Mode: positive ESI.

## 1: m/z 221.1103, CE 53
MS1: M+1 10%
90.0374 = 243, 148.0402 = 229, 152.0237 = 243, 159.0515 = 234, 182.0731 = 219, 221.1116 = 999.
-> Tentative composition C12H17N2S+. RT = 0.6 min

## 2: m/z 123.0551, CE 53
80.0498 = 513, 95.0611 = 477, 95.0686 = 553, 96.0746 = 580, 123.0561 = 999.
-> Losses from the precursor: CO to 95.0611, HNCO to 80.0498. Fragment formulas: 95.0611 C5H7N2+, 80.0498 C5H6N+. Ion C6H7N2O+, likely [M+H]+ of C6H6N2O; structure open. The spectrum may be mixed. RT = 0.6 min

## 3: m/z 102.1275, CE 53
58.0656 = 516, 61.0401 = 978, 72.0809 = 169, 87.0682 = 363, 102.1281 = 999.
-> Ion C6H16N+, likely [M+H]+ of C6H15N; structure open. The spectrum may be mixed. RT = 0.6 min

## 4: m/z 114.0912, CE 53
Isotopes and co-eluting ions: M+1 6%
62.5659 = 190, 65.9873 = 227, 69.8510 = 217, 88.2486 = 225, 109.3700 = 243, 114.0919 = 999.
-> Ion formula C6H12NO+; adduct and structure open. This scan alone may not settle the call. RT = 0.6 min

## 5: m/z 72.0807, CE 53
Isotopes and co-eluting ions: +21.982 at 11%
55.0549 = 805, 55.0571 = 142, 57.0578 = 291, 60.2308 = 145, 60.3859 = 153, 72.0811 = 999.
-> Losses from the precursor: NH3 to 55.0549. Ion C4H10N+, likely [M+H]+ of C4H9N; structure open. Estimated probability 0.86. RT = 0.6 min

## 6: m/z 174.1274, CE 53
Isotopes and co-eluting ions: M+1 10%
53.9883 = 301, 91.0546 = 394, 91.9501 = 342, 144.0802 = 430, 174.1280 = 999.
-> Ion formula C12H16N+; adduct and structure open. RT = 0.6 min

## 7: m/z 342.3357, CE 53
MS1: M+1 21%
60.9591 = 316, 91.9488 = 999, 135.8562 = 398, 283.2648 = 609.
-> Losses from the precursor: C3H9N to 283.2648. Tentative composition C21H44NO2+. Much of the strong signal is not assigned to this ion. RT = 0.6 min

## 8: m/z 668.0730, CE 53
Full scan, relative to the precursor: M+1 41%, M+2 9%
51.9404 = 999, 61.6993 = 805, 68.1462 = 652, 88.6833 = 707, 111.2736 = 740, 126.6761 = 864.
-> Likely inorganic or metal-containing ion. This scan alone may not settle the call. Estimated probability 0.78. RT = 0.7 min

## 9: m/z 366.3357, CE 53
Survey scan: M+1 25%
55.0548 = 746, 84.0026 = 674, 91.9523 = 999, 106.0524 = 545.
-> Tentative composition C23H44NO2+. This scan alone may not settle the call. Much of the strong signal is not assigned to this ion. RT = 0.7 min

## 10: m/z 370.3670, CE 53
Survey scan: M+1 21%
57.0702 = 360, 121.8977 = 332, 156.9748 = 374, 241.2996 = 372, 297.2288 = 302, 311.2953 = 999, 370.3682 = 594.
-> Losses from the precursor: C3H9N to 311.2953. Tentative composition C23H48NO2+. RT = 0.7 min

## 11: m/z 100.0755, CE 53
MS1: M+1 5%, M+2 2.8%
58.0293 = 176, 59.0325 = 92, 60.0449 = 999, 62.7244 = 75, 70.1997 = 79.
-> Losses from the precursor: C3H6 to 58.0293. Ion formula C5H10NO+; adduct and structure open. Estimated probability 1.00. RT = 0.7 min

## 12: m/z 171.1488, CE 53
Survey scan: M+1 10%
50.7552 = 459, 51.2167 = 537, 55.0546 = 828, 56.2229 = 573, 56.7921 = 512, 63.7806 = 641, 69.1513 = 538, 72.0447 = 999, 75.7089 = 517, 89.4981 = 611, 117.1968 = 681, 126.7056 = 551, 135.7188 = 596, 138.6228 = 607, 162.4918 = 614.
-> Main product ions: 72.0447 C3H6NO+, 55.0546 C4H7+. Ion C9H19N2O+, likely [M+H]+ of C9H18N2O; structure open. Much of the strong signal is not assigned to this ion. RT = 0.7 min

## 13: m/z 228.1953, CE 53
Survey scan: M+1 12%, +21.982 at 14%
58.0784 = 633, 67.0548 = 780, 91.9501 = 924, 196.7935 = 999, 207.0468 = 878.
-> Tentative composition C13H26NO2+. Much of the strong signal is not assigned to this ion. RT = 0.7 min

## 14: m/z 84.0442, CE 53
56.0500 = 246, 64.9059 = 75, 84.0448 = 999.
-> Losses from the precursor: CO to 56.0500. Ion C4H6NO+, likely [M+H]+ of C4H5NO; structure open. Estimated probability 0.80. The spectrum may be mixed. RT = 0.7 min

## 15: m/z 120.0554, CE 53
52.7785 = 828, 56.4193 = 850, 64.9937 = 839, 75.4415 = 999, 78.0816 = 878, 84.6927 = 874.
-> Tentative composition C6H6N3+. This scan alone may not settle the call. Much of the strong signal is not assigned to this ion. RT = 0.7 min

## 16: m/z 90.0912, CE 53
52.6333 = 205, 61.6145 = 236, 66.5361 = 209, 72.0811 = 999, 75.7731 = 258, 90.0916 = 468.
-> Losses from the precursor: H2O to 72.0811. Ion C4H12NO+, likely [M+H]+ of C4H11NO; structure open. This scan alone may not settle the call. Estimated probability 0.84. The spectrum may be mixed. RT = 0.7 min.
Ranked candidates for C4H11NO [M+H]+: Dimethylethanolamine, CN(C)CCO, p=37% | 2-(ethylamino)ethanol, CCNCCO, p=10% | N-methylpropan-1-amine oxide, CCC[NH+](C)[O-], p=10% | not listed, p=43%

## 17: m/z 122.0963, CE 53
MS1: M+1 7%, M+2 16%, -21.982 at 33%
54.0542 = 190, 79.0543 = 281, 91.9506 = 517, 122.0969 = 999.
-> Ion formula C8H12N+; adduct and structure open. RT = 0.7 min

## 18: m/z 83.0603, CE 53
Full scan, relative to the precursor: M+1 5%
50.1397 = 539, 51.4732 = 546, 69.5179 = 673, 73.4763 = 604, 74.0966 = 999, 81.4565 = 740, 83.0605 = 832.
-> Ion formula C4H7N2+; adduct and structure open. This scan alone may not settle the call. Much of the strong signal is not assigned to this ion. RT = 0.8 min

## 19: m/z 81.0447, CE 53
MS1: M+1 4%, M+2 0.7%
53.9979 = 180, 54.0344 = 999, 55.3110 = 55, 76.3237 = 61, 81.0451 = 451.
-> Losses from the precursor: HCN to 54.0344. Ion C4H5N2+, likely [M+H]+ of C4H4N2; structure open. Estimated probability 0.88. RT = 0.8 min.
Ranked candidates for C4H4N2 [M+H]+: Pyrimidine, c1cncnc1, p=29% | Pyridazine, c1ccnnc1, p=7% | Pyrazine, c1cnccn1, p=7% | not listed, p=57%

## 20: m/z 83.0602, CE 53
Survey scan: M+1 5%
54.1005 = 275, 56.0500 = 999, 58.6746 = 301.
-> Losses from the precursor: HCN to 56.0500. Ion C4H7N2+, likely [M+H]+ of C4H6N2; structure open. This scan alone may not settle the call. Estimated probability 0.71. RT = 0.8 min.
Ranked candidates for C4H6N2 [M+H]+: Fomepizole, Cc1cn[nH]c1, p=35% | 1-Methylimidazole, Cn1ccnc1, p=11% | 4-methylimidazole, Cc1cnc[nH]1, p=5% | not listed, p=49%

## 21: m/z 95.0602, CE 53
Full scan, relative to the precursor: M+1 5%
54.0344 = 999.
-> Ion formula C5H7N2+; adduct and structure open. Estimated probability 1.00. RT = 0.8 min

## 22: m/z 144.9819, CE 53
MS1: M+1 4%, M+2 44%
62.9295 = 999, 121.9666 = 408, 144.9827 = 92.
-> Likely inorganic or metal-containing ion. Estimated probability 0.80. RT = 0.8 min

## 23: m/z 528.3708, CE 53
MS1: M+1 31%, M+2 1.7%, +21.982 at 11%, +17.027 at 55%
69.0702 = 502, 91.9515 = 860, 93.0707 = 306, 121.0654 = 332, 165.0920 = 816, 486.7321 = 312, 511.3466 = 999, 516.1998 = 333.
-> Losses from the precursor: NH3 to 511.3466. Tentative composition C29H54NO5S+. Estimated probability 0.86. RT = 0.8 min

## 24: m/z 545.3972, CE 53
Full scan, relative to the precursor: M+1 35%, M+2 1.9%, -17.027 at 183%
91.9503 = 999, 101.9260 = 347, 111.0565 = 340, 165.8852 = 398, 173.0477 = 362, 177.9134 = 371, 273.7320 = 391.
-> Tentative composition C29H57N2O5S+. Another ion of the same compound would help confirm this. Much of the strong signal is not assigned to this ion. RT = 0.8 min

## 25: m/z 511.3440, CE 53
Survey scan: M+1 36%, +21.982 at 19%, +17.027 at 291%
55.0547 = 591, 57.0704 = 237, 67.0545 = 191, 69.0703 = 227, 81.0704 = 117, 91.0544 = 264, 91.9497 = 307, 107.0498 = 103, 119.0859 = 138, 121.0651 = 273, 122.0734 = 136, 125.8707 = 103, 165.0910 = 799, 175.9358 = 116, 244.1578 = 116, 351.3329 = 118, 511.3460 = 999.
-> Tentative composition C29H51O5S+. Another ion of the same compound would help confirm this. Estimated probability 0.74. RT = 0.8 min

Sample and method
Source: Rattus norvegicus
Acquired on: Thermo Q Exactive Orbitrap
Study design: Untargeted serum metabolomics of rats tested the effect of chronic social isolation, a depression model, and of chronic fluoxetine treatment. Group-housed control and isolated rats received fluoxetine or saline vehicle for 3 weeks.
Run details: time: 3 weeks treatment; material: serum; health: control (group housed); treatment: vehicle (saline); group: Control
Dataset: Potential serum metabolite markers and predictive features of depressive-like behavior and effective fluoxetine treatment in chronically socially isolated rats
